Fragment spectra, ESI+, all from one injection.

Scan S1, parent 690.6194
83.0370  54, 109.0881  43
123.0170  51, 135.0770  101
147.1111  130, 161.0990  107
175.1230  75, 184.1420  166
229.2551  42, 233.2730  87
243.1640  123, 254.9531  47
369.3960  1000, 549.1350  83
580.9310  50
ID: Best ion formula, uncertain: C47H80NO2+. A better scan would help confirm this. Estimated probability 0.72. Elutes at 2806 s.

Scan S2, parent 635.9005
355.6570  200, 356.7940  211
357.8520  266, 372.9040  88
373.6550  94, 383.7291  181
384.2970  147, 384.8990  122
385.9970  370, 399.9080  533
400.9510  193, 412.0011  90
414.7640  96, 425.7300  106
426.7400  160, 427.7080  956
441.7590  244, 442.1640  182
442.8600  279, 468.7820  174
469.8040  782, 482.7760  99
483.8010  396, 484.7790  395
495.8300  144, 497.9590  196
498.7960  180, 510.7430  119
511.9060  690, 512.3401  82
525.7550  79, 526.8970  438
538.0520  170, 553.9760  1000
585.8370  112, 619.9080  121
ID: Likely inorganic or metal-containing ion. Estimated probability 0.65. Elutes at 2806 s.

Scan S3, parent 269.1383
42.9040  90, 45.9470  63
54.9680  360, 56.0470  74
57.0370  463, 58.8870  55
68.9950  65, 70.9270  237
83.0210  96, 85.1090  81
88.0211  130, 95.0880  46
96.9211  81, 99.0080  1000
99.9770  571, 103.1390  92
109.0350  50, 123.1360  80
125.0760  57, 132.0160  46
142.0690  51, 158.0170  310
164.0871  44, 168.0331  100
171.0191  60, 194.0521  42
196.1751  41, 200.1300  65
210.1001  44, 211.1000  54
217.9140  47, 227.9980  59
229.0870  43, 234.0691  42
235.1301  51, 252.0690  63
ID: Best ion formula, uncertain: C14H21O5+. Much of the strong signal is not assigned to this ion. Elutes at 2806 s.

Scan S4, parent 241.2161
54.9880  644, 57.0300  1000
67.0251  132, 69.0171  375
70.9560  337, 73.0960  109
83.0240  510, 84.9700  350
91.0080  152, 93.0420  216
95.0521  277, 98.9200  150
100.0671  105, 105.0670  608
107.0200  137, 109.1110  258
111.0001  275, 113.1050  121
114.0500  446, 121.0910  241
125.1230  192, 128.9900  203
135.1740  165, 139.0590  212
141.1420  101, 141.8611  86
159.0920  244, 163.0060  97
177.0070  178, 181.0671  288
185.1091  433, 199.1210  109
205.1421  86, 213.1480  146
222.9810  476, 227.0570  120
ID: No confident match or formula. Elutes at 2806 s.

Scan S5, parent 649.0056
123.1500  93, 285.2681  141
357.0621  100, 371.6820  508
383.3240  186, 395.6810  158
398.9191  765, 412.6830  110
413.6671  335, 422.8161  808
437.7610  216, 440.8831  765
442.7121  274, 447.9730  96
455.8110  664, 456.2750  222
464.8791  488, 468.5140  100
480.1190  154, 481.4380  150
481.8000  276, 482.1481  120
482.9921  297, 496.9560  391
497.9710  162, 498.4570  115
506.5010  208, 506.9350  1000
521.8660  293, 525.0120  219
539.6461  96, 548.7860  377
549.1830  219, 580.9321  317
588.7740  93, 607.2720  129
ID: Likely inorganic or metal-containing ion. Estimated probability 0.65. Elutes at 2806 s.

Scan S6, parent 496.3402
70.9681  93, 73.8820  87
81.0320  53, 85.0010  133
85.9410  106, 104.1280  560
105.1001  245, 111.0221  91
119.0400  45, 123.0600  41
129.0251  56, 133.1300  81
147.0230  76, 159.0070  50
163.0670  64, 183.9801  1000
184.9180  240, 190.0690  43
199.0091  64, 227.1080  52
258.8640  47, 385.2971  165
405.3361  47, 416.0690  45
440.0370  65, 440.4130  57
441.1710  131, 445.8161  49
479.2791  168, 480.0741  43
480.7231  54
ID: Best ion formula, uncertain: C24H51NO7P+. A better scan would help confirm this. Much of the strong signal is not assigned to this ion. Elutes at 2806 s.

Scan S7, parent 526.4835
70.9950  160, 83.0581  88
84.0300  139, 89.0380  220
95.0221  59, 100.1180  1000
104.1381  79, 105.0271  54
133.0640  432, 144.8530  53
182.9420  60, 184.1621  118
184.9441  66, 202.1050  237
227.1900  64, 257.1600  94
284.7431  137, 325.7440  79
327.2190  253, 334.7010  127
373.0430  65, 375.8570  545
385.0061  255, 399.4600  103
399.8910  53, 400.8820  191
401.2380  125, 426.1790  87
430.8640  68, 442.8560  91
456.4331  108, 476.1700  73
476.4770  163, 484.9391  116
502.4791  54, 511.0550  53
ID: Best ion formula, uncertain: C32H64NO4+. Much of the strong signal is not assigned to this ion. Elutes at 2806 s.

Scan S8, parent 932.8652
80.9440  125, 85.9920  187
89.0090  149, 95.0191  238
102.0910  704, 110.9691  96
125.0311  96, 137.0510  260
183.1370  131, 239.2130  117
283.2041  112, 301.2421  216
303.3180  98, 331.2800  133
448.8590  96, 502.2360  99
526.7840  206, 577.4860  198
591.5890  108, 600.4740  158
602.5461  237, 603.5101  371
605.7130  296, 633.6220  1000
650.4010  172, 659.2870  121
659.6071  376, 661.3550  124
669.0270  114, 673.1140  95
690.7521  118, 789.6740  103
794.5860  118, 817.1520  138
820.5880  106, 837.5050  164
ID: Best ion formula, uncertain: C59H114NO6+. Elutes at 2806 s.

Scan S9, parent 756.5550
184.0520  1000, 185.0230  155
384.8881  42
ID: Candidate ion formulas, none certain: C42H79NO8P+ (38% of fragment height). Elutes at 2806 s.

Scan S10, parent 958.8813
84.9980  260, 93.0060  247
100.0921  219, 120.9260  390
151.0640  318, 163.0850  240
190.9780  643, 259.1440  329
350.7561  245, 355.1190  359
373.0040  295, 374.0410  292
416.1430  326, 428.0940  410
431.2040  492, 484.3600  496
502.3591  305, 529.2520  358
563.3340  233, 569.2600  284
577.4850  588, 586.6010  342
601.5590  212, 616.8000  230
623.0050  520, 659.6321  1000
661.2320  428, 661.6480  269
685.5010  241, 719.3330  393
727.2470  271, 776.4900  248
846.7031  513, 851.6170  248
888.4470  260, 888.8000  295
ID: Best ion formula, uncertain: C61H116NO6+. Elutes at 2806 s.

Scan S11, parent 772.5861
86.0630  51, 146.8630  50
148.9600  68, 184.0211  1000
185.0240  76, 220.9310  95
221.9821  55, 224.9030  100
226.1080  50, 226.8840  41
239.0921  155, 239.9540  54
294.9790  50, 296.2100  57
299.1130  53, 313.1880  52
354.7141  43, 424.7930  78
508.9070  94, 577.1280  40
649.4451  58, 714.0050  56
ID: Best ion formula, uncertain: C43H83NO8P+. Elutes at 2806 s.

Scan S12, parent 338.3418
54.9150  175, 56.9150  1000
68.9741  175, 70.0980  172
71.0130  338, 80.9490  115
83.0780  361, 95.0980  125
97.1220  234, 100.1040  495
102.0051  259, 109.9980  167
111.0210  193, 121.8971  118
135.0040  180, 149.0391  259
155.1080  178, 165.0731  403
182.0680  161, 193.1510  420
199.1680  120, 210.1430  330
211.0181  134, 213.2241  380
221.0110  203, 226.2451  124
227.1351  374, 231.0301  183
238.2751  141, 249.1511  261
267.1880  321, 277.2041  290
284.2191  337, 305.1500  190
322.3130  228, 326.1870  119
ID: No annotation. Elutes at 2806 s.

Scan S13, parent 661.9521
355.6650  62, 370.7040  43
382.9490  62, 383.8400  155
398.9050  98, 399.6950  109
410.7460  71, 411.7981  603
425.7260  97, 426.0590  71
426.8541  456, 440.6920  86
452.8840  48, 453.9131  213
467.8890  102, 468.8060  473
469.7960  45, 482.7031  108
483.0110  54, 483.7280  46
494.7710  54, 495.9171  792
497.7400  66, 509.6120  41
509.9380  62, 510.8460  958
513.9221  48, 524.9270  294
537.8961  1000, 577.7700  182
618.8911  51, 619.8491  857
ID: Likely inorganic or metal-containing ion. Estimated probability 0.65. Elutes at 2806 s.

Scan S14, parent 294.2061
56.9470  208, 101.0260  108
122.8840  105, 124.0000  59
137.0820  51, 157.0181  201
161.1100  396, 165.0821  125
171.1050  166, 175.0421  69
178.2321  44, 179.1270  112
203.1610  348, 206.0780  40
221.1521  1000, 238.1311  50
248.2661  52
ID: Best ion formula, uncertain: C17H28NO3+. Much of the strong signal is not assigned to this ion. Elutes at 2807 s.

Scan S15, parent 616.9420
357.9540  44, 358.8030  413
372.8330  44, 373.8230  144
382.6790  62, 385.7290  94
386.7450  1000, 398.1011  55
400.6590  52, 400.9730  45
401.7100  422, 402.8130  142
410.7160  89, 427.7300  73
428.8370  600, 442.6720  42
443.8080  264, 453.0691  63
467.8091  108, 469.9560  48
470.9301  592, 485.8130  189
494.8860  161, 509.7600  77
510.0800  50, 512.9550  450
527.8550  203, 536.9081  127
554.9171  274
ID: Likely inorganic or metal-containing ion. Estimated probability 0.65. Elutes at 2807 s.

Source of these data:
Source: Homo sapiens
MS platform: Orbitrap Eclipse
Sample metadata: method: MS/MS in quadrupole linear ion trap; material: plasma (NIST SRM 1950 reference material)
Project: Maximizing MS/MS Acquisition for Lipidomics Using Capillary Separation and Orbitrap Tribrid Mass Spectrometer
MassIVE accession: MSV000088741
